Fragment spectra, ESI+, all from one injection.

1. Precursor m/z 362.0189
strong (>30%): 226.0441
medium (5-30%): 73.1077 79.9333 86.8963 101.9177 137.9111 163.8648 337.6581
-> Likely inorganic or metal-containing ion. The spectrum may be mixed. Retention 9.3 min. CE 35.

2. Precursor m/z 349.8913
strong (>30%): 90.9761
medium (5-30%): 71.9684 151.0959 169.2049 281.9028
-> Likely inorganic or metal-containing ion. Retention 9.3 min. CE 35.

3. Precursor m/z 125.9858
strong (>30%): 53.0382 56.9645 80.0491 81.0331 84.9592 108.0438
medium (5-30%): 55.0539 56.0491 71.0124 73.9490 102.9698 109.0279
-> No annotation. The spectrum may be mixed. Retention 9.1 min. CE 35.

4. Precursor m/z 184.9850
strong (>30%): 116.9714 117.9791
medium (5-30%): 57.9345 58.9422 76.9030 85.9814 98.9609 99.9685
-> Likely inorganic or metal-containing ion. Retention 9.1 min. CE 35.

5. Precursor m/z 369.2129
strong (>30%): 70.0648 [C4H8N+] 169.1328 [C9H17N2O+] 173.0913 [C7H13N2O3+]
medium (5-30%): 66.0703 102.0591 116.0699 [C5H10NO2+] 197.1276 [C10H17N2O2+] 232.9078 300.7906 369.2133 [precursor]
-> [M+H]+ of C17H28N4O5; probably Pro-Val-Gly-Pro, CC(C)C(NC(=O)C1CCCN1)C(=O)NCC(=O)N1CCCC1C(=O)O or a near isomer. Likely class: Polypeptides. Retention 9.2 min. CE 35.
Possible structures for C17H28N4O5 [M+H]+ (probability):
- Pro-Val-Gly-Pro, CC(C)C(NC(=O)C1CCCN1)C(=O)NCC(=O)N1CCCC1C(=O)O: 0.71
- none of these: 0.29

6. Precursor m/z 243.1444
strong (>30%): 70.0647 [C4H8N+]
medium (5-30%): 95.9884 141.1015 [C7H13N2O+] 161.1787 203.8229 236.7806 238.7828
-> Best ion formula, uncertain: C10H19N4O3+. Retention 9.2 min. CE 35.

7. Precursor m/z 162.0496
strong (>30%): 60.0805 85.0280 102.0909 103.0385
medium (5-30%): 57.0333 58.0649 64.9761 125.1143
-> No annotation. The spectrum may be mixed. Retention 9.1 min. CE 35.

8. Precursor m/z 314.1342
strong (>30%): 67.9207 70.0648 [C4H8N+] 86.0593 [C4H8NO+] 94.9593 111.9171 116.0701 [C5H10NO2+] 129.1017 [C6H13N2O+] 152.0228 261.2726 293.1775
-> Best ion formula, uncertain: C13H20N3O6+. A better scan would help confirm this. Retention 9.1 min. CE 35.

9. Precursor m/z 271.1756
strong (>30%): 70.0647 [C4H8N+] 84.0804 [C5H10N+] 98.0595 [C5H8NO+] 212.1109 236.1381 [C12H18N3O2+ (H2O + NH3 lost)]
medium (5-30%): 70.0667 125.0193 142.0687 165.0551 170.0359 204.1638 244.8420
-> Best ion formula, uncertain: C12H23N4O3+. Another ion of the same compound would help confirm this. Retention 9.1 min. CE 35.

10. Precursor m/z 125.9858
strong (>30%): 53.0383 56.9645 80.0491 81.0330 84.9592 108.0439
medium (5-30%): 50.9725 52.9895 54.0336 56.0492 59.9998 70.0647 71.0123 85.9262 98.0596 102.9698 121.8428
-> Not annotated. The spectrum may be mixed. Retention 9.2 min. CE 35.

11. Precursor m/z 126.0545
strong (>30%): 84.9593 126.0544 [precursor]
medium (5-30%): 53.0383 [C4H5+ (C2H3NO2 lost)] 56.0492 [C3H6N+ (C3H2O2 lost)] 56.9645 71.0124 [C3H3O2+ (C3H5N lost)] 80.0491 [C5H6N+ (CH2O2 lost)] 81.0330 [C5H5O+ (CH3NO lost)] 102.9698 108.0439 [C6H6NO+ (H2O lost)]
weak (<5%): 55.0539 [C4H7+ (C2HNO2 lost)] 57.0333 [C3H5O+ (C3H3NO lost)] 61.0772 70.0647 [C4H8N+ (C2O2 lost)] 98.0592 [C5H8NO+ (CO lost)]
-> C6H8NO2+; most likely C6H7NO2 as [M+H]+. No structure assigned. Retention 9.1 min. CE 35.
Possible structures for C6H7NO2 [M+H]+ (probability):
- 2-methyl-4H-1,4-oxazepin-5-one, CC1=CNC(=O)C=CO1: 0.05
- 5-hydroxy-2-methyl-3H-pyridin-4-one, CC1=NC=C(O)C(=O)C1: 0.04
- 5-hydroxy-6-methyl-3H-pyridin-4-one, CC1=C(O)C(=O)CC=N1: 0.03
- none of these: 0.88

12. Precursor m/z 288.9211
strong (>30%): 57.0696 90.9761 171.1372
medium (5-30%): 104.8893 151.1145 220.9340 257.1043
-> Unassigned. Retention 9.2 min. CE 35.

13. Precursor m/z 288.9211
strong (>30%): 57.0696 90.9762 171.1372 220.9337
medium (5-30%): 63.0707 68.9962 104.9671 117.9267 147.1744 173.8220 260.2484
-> Unknown. Retention 9.2 min. CE 35.

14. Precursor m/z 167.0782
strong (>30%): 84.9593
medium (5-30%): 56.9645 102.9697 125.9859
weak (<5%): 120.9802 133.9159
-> Likely inorganic or metal-containing ion. The spectrum may be mixed. Retention 9.2 min. CE 35.

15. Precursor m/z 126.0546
strong (>30%): 84.9592 126.0543 [precursor]
medium (5-30%): 53.0382 [C4H5+ (C2H3NO2 lost)] 56.0491 [C3H6N+ (C3H2O2 lost)] 56.9644 71.0124 [C3H3O2+ (C3H5N lost)] 80.0490 [C5H6N+ (CH2O2 lost)] 81.0330 [C5H5O+ (CH3NO lost)] 102.9696 108.0438 [C6H6NO+ (H2O lost)]
weak (<5%): 54.0336 [C3H4N+ (C3H4O2 lost)] 68.9967 [C3HO2+ (C3H7N lost)] 69.0961 70.0647 [C4H8N+ (C2O2 lost)] 85.9326 98.0595 [C5H8NO+ (CO lost)] 109.0281 [C6H5O2+ (NH3 lost)] 120.9804
-> Ion formula C6H8NO2+; adduct and structure open. May be an in-source fragment. Retention 9.2 min. CE 35.

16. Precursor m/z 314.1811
strong (>30%): 70.0647 [C4H8N+] 141.1017 [C7H13N2O+]
medium (5-30%): 70.9415 136.8634 165.8554 226.1181 [C10H16N3O3+ (C3H8N2O lost)] 269.1599 [C12H21N4O3+ (CH3NO lost)] 283.2513
-> C13H24N5O4+; most likely C13H23N5O4 as [M+H]+. No structure assigned. A better scan would help confirm this. Retention 9.3 min. CE 35.

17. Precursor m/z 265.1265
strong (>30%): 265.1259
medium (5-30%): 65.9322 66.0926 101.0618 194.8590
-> Ion formula C10H18N4NaO3+; adduct and structure open. Another ion of the same compound would help confirm this. Retention 9.2 min. CE 35.

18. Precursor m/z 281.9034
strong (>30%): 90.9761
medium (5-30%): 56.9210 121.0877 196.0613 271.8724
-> Likely inorganic or metal-containing ion. Retention 9.3 min. CE 35.

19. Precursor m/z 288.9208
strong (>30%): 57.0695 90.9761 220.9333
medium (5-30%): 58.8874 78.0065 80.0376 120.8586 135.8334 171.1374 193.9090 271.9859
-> No annotation. Retention 9.3 min. CE 35.

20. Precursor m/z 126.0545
strong (>30%): 84.9593 126.0544 [precursor]
medium (5-30%): 53.0383 [C4H5+ (C2H3NO2 lost)] 56.0493 [C3H6N+ (C3H2O2 lost)] 56.9645 70.0647 [C4H8N+ (C2O2 lost)] 71.0124 [C3H3O2+ (C3H5N lost)] 80.0490 [C5H6N+ (CH2O2 lost)] 81.0330 [C5H5O+ (CH3NO lost)] 102.9696 108.0439 [C6H6NO+ (H2O lost)]
weak (<5%): 54.0335 [C3H4N+ (C3H4O2 lost)] 113.9649
-> Ion formula C6H8NO2+; adduct and structure open. May be an in-source fragment. Retention 9.3 min. CE 35.

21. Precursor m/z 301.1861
strong (>30%): 86.0596 [C4H8NO+] 131.0809 [C5H11N2O2+] 164.9198
medium (5-30%): 113.1431 149.1467 287.2370
-> C13H25N4O4+; most likely C13H24N4O4 as [M+H]+. No structure assigned. Likely class: Carboxylic acids and derivatives. A better scan would help confirm this. The spectrum may be mixed. Retention 9.1 min. CE 35.
Possible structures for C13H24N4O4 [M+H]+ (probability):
- CC(C)CC(N)C(=O)NCC(=O)N1CC(O)CC1C(N)=O (in silico): 0.13
- CCC(C)C(N)C(=O)NCC(=O)N1CC(O)CC1C(N)=O (in silico): 0.07
- none of these: 0.80

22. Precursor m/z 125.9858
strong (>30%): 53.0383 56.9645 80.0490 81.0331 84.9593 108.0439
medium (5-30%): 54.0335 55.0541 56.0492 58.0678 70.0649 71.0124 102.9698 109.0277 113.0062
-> Unknown. The spectrum may be mixed. Retention 9.2 min. CE 35.

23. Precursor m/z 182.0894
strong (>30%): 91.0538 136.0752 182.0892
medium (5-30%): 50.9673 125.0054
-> Ion formula C6H13N3NaO2+; adduct and structure open. Another ion of the same compound would help confirm this. Retention 9.2 min. CE 35.

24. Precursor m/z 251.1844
strong (>30%): 59.0488 [C3H7O+] 98.9836
medium (5-30%): 77.0286 204.8717 241.2261
-> Best ion formula, uncertain: C12H27O5+. Retention 9.1 min. CE 35.
Possible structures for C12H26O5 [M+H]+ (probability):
- Tetrapropylene glycol, CC(O)COC(C)COC(C)COC(C)CO: 0.40
- none of these: 0.60

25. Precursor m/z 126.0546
strong (>30%): 126.0544 [precursor]
medium (5-30%): 53.0383 [C4H5+ (C2H3NO2 lost)] 56.0491 [C3H6N+ (C3H2O2 lost)] 56.9645 80.0490 [C5H6N+ (CH2O2 lost)] 81.0331 [C5H5O+ (CH3NO lost)] 84.9593 102.9697 108.0438 [C6H6NO+ (H2O lost)]
weak (<5%): 51.0647 54.0335 [C3H4N+ (C3H4O2 lost)] 55.0540 [C4H7+ (C2HNO2 lost)] 57.0569 70.0647 [C4H8N+ (C2O2 lost)] 71.0123 [C3H3O2+ (C3H5N lost)] 80.0517 98.0595 [C5H8NO+ (CO lost)] 120.9802
-> C6H8NO2+; most likely C6H7NO2 as [M+H]+. No structure assigned. Retention 9.1 min. CE 35.
Possible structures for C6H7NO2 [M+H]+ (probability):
- 7-methyl-4H-1,4-oxazepin-5-one, CC1=CC(=O)NC=CO1: 0.09
- 2-methyl-4H-1,4-oxazepin-5-one, CC1=CNC(=O)C=CO1: 0.06
- Cc1occc(=O)c1N (in silico): 0.04
- 2-methyl-1,4-oxazepin-6-ol, CC1=CN=CC(O)=CO1: 0.03
- Cc1c(N)occc1=O (in silico): 0.03
- none of these: 0.75

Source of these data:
Organism: Homo sapiens
MS platform: Obitrap ID-X Tribrid
Study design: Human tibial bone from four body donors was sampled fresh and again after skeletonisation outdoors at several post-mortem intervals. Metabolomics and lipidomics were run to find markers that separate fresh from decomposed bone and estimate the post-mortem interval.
Material: tibial bone
Time: 2-10 days (fresh, pre-placement)
Method: HILIC, positive ESI, metabolomics
Decomposition stage: Fresh
Clinical group: deceased body donor
Dataset: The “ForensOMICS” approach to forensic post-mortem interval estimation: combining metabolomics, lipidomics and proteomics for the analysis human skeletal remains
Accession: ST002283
